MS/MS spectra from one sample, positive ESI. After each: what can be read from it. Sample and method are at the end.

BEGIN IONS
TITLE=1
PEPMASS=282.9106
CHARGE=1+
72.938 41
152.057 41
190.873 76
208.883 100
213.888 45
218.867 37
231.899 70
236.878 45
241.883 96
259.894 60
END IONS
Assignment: Likely inorganic or metal-containing ion. Retention 169 s.

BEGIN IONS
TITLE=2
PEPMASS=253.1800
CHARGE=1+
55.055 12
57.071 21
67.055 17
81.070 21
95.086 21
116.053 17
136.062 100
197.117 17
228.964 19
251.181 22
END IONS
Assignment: Ion formula probably C15H25O3+. Much of the strong signal is not assigned to this ion. Retention 162 s.

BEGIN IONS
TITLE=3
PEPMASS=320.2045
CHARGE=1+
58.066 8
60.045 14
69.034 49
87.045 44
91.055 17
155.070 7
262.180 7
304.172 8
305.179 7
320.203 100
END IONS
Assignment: By mass alone: 91.055 C7H7+, 87.045 C4H7O2+, 69.034 C4H5O+, 60.045 C2H6NO+, 58.066 C3H8N+. No formula scored well. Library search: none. Retention 168 s.

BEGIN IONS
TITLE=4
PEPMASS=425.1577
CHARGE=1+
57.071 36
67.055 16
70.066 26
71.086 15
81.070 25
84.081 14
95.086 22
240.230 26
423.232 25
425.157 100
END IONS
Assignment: By mass alone: 95.086 C7H11+, 84.081 C5H10N+, 81.070 C6H9+, 71.086 C5H11+, 70.066 C4H8N+, 67.055 C5H7+, 57.071 C4H9+. No formula scored well. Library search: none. Retention 162 s.

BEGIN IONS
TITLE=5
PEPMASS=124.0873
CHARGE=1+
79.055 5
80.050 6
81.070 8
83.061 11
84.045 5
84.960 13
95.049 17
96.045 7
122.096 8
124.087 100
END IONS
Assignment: Composition C6H10N3+; not identified further. Retention 164 s.

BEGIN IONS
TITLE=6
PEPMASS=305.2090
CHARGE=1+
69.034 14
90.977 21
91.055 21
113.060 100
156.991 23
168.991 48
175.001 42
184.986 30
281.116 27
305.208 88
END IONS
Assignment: By mass alone: 113.060 C6H9O2+, 91.055 C7H7+, 69.034 C4H5O+. No formula scored well. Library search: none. Retention 168 s.

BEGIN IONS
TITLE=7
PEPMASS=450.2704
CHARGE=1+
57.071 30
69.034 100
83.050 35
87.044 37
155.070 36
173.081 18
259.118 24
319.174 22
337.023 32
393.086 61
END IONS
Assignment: By mass alone: 87.044 C4H7O2+, 83.050 C5H7O+, 69.034 C4H5O+, 57.071 C4H9+. No formula scored well. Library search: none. Retention 167 s.

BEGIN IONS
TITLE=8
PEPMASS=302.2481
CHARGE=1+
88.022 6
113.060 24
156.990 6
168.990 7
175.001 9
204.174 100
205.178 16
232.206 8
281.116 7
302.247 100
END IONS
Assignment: Ion C20H32NO+, likely [M+H]+ of C20H31NO; structure open. Retention 161 s.
Peak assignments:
  m/z 204.174 C14H22N+ (C6H10O lost)
  m/z 232.206 C16H26N+ (C4H6O lost)
  m/z 302.247 C20H32NO+ (precursor)

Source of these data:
MS platform: Q Exactive Plus
Method: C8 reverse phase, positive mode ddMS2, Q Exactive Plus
Run type: blank
Dataset: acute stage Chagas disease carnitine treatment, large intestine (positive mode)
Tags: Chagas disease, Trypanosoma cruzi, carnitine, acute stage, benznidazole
